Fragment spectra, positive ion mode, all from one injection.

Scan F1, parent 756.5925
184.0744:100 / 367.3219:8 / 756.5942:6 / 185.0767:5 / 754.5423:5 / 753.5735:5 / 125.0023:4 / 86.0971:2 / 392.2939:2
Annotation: Ion formula probably C43H83NO7P+. Retention 10.4 min.
Fragment ions: 756.5942 C43H83NO7P+ precursor; 367.3219 C23H43O3+; 184.0744 C5H15NO4P+

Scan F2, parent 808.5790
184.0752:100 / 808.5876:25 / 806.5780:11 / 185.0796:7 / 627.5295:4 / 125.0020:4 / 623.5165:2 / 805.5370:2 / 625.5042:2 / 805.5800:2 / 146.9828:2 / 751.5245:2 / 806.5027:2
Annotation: Ion formula probably C44H84NNaO8P+. Another ion of the same compound would help confirm this. Retention 9.5 min.
Fragment ions: 808.5876 C44H84NNaO8P+ precursor; 184.0752 C12H10NO+

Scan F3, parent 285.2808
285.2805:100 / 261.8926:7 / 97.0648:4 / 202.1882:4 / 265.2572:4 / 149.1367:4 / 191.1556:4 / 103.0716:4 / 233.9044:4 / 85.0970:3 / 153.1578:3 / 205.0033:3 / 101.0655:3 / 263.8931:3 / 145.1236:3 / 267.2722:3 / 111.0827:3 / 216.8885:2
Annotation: Ion formula probably C18H37O2+. A better scan would help confirm this. Retention 8.6 min.

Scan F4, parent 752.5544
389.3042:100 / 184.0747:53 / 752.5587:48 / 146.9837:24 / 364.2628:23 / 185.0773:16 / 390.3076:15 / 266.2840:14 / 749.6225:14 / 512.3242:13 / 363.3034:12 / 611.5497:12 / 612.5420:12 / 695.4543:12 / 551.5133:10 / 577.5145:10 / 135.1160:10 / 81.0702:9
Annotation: Low-mass fragments fit 81.0702 C6H9+. No confident formula. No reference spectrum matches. Retention 8.2 min.

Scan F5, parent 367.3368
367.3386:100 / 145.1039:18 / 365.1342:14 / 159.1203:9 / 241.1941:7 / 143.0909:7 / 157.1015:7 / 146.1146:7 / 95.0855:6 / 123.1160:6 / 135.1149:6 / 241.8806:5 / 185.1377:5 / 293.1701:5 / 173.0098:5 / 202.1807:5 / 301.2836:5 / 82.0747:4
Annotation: Composition C27H43+; not identified further. A better scan would help confirm this. Retention 7.9 min.

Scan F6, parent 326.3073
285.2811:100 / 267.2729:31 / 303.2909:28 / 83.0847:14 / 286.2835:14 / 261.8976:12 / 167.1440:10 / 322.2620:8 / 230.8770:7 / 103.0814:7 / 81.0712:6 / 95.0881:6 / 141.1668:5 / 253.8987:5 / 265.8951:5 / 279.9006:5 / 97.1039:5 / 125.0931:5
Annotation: Ion formula probably C20H40NO2+. A better scan would help confirm this. Retention 8.6 min.

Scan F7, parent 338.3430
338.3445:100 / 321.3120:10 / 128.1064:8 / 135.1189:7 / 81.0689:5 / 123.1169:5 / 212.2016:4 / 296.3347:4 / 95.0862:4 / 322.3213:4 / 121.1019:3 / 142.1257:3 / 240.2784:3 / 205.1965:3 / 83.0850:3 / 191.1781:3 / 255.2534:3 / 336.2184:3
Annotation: Composition C22H44NO+; not identified further. Retention 9.0 min.

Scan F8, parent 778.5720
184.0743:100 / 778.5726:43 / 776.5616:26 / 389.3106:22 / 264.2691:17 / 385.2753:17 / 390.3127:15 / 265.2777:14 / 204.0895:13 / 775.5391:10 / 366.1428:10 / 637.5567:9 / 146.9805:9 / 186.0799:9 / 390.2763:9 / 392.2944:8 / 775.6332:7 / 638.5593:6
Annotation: Ion formula probably C45H81NO7P+. A better scan would help confirm this. Retention 9.4 min.
Fragment ions: 778.5726 C45H81NO7P+ precursor; 637.5567 C43H73O3+ loss of C2H8NO4P; 390.3127 C21H45NO3P+; 390.2763 C20H41NO4P+; 389.3106 C28H39N+•; 385.2753 C25H37O3+; 264.2691 C18H34N+; 184.0743 C5H15NO4P+

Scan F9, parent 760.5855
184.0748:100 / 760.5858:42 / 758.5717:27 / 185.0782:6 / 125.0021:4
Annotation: Composition C42H83NO8P+; not identified further. A better scan would help confirm this. Retention 8.9 min.

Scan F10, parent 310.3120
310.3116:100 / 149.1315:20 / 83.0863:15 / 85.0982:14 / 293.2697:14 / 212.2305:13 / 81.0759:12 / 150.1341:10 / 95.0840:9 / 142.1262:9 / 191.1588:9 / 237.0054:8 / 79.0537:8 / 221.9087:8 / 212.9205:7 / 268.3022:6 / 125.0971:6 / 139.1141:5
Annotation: Ion formula probably C20H40NO+. A better scan would help confirm this. Retention 7.7 min.

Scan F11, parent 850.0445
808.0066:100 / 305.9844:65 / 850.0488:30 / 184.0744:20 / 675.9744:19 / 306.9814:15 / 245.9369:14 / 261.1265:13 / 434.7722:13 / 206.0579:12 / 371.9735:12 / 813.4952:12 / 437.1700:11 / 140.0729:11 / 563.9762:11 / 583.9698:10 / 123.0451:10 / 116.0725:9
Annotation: Low-mass fragments fit 123.0451 C7H7O2+. No confident formula. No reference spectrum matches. Retention 9.5 min.

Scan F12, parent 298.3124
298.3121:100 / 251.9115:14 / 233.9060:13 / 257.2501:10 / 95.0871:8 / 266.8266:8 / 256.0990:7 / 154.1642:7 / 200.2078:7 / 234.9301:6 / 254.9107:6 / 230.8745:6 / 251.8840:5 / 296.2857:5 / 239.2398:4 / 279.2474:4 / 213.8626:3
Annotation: Ion formula probably C19H40NO+. A better scan would help confirm this. Retention 9.5 min.

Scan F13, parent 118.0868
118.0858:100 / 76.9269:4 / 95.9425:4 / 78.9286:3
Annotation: Ion formula probably C5H12NO2+. Retention 8.2 min.

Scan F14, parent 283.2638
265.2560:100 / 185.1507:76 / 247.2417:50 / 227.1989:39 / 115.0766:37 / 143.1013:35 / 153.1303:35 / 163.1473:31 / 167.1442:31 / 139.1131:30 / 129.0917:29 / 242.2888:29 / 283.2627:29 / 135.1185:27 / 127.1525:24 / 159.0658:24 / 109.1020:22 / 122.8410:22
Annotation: Composition C18H35O2+; not identified further. Much of the strong signal is not assigned to this ion. Retention 7.6 min.

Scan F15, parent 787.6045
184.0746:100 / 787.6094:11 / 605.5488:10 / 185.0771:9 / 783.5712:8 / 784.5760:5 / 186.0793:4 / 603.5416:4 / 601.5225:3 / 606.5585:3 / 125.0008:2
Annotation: Composition C44H85NO8P+; not identified further. The selected precursor is its M+1 isotope peak. Retention 8.5 min.

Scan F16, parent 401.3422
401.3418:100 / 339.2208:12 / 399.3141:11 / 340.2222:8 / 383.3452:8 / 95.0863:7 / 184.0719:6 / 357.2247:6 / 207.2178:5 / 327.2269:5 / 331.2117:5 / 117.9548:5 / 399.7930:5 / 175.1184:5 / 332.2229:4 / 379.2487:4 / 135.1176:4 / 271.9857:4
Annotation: Low-mass fragments fit 135.1176 C10H15+, 95.0863 C7H11+. No confident formula. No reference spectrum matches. Retention 8.3 min.

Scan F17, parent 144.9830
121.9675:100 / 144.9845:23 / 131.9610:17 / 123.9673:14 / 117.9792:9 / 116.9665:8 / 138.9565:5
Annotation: Reads as inorganic or metal-containing ion. Retention 10.0 min.

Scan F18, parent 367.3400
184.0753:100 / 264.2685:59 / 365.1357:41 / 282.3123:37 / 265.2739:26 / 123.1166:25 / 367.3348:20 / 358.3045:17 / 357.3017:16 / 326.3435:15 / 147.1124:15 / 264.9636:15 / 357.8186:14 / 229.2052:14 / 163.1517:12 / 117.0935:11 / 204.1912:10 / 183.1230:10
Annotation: Low-mass fragments fit 147.1124 C6H15N2O2+, 123.1166 C9H15+. No confident formula. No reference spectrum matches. Retention 10.4 min.

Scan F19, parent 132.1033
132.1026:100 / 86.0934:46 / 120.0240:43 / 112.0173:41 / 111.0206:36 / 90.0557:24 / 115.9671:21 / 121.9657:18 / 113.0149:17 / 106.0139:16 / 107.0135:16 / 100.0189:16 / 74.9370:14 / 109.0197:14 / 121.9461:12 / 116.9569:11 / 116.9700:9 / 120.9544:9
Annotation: Precursor loses C3H6 to 90.0557. Low-mass fragments fit 90.0557 C3H8NO2+. No confident formula. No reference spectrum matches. Retention 9.9 min.

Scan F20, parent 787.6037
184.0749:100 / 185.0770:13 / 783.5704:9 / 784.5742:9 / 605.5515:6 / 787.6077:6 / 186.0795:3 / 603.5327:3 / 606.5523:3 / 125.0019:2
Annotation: Composition C44H85NO8P+; not identified further. The selected precursor is its M+1 isotope peak. Retention 8.1 min.

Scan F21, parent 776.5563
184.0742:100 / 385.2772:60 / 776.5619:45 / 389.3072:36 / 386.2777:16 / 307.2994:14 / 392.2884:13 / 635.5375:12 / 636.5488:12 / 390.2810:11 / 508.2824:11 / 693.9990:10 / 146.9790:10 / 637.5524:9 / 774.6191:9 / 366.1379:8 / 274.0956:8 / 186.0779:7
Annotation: Ion formula probably C45H79NO7P+. Retention 8.8 min.
Fragment ions: 776.5619 C45H79NO7P+ precursor; 636.5488 C39H75NO3P+ loss of C6H4O4; 508.2824 C27H43NO6P+; 390.2810 C27H36NO+; 389.3072 C25H41O3+; 385.2772 C28H35N+•; 307.2994 C21H39O+; 184.0742 C5H15NO4P+

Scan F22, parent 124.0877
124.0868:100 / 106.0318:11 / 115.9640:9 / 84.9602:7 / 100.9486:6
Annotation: Ion formula probably C6H10N3+. A better scan would help confirm this. Retention 9.4 min.

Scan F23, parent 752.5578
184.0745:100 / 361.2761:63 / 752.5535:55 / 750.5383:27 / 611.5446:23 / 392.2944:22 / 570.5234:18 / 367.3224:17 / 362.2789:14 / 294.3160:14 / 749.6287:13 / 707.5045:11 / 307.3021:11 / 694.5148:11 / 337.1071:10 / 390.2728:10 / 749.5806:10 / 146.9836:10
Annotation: No confident formula. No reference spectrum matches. Retention 10.1 min.

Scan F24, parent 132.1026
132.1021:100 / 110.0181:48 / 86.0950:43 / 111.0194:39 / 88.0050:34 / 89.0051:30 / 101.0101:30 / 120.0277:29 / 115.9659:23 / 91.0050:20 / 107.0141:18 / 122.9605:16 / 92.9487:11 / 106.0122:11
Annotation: Composition C6H14NO2+; not identified further. A better scan would help confirm this. Retention 8.9 min.

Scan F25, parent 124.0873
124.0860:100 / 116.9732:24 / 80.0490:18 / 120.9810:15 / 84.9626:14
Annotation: Composition C6H10N3+; not identified further. A better scan would help confirm this. Retention 7.5 min.

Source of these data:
Source: Mus musculus
Mass spectrometer: Bruker impact HD (Q-TOF)
Sample: material: maternal brain; time: embryonic day 17.5
Data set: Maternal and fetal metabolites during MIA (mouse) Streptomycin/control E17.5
